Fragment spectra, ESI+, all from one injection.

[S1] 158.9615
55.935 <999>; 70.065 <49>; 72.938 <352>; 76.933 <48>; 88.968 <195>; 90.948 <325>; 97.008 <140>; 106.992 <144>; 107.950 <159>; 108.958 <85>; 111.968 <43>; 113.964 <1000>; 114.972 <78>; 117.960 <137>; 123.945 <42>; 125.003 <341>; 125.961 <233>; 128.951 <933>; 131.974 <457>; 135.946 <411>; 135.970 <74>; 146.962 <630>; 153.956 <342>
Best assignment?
Reads as inorganic or metal-containing ion. Retention time: 34 s.

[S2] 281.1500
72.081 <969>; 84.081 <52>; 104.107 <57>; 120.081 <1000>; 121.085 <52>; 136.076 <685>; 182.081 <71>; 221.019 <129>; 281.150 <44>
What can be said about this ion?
[M+H]+ of C14H20N2O4; probably Val-Tyr, CC(C)C(N)C(=O)NC(Cc1ccc(O)cc1)C(=O)O or a near isomer. Retention time: 34 s.
Fragment ions: m/z 72.081 C4H10N+; m/z 84.081 C5H10N+; m/z 104.107 C5H14NO+; m/z 120.081 C8H10N+; m/z 136.076 C8H10NO+; m/z 182.081 C9H12NO3+; m/z 281.150 C14H21N2O4+ (precursor)
Chance of each structure for C14H20N2O4 [M+H]+: 0.84 Val-Tyr, CC(C)C(N)C(=O)NC(Cc1ccc(O)cc1)C(=O)O; 0.16 not listed

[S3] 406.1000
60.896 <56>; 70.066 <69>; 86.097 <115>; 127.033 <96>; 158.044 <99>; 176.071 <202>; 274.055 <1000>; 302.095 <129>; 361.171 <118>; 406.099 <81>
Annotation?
Fragments with one fitting formula: 86.097 C5H12N+, 70.066 C4H8N+. Retention time: 33 s.

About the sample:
Source: Mus musculus
Instrument: Q Exactive
Study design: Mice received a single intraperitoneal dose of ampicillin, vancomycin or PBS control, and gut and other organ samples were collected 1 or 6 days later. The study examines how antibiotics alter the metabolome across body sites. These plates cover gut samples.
Run details: method: reverse phase C18, positive ESI, Q Exactive; extract: methanol-water (1:1); material: ileum
Dataset: ABX 3D Mouse Plates 1-16
